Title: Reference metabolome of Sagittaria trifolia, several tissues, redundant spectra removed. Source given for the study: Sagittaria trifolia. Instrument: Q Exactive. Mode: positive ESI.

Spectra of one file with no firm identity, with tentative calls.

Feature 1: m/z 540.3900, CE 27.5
(55.0552,156) = C4H7+
(57.0708,183) = C4H9+
(67.0551,940) = C5H7+
(71.0863,229) = C5H11+
(79.0550,288) = C6H7+
(81.0706,353) = C6H9+
(91.0548,210) = C7H7+
(93.0705,388) = C7H9+
(95.0861,275) = C7H11+
(105.0704,178) = C8H9+
(107.0860,201) = C8H11+
(109.1016,727) = C8H13+
(119.0857,147) = C9H11+
(135.1171,174) = C10H15+
(173.1174,155) = C9H17O3+
(179.1432,350) = C12H19O+
(229.1436,760) = C12H21O4+
(256.2635,355) = C16H34NO+
(277.2163,343) = C18H29O2+
(311.2944,332) = C20H39O2+
(351.2531,228) = C21H35O4+
(505.3525,999) = C30H49O6+ (loss of H2O + NH3)
Annotation: Ion formula probably C30H54NO7+.

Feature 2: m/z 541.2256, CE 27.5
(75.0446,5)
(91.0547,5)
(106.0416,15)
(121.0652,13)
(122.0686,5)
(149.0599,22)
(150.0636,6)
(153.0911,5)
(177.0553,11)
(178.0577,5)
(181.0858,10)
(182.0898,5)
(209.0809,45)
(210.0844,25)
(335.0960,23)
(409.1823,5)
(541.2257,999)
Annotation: By mass alone: 121.0652 C8H9O+, 91.0547 C7H7+, 75.0446 C3H7O2+. No confident formula. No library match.

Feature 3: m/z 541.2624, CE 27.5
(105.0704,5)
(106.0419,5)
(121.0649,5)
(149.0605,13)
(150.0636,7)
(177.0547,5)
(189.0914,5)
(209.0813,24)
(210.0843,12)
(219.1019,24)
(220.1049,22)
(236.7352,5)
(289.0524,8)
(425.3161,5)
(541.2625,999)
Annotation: By mass alone: 121.0649 C8H9O+, 105.0704 C8H9+. No confident formula. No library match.
